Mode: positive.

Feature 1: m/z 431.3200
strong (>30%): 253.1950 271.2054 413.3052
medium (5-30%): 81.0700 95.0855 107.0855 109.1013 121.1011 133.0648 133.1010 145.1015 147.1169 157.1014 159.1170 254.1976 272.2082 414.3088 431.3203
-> Fragments with one fitting formula: 159.1170 C12H15+, 157.1014 C12H13+, 147.1169 C11H15+, 145.1015 C11H13+, 109.1013 C8H13+, 107.0855 C8H11+, 95.0855 C7H11+, 81.0700 C6H9+. No formula scored well. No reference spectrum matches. Retention 5.1 min.

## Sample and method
Species: Mus musculus
Acquired on: Q Exactive
Preparation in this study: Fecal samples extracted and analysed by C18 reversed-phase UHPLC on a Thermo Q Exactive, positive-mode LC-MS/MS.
Sample: strain: C57BL/6N; latitude and longitude as deposited: 42.06 N, 87.67 W; time: before sleep disruption; material: feces; medium: regular chow diet; treatment: control (no sleep disruption); method: C18 RP UHPLC, Q Exactive, positive mode
Dataset: ONR MouseStudy
MassIVE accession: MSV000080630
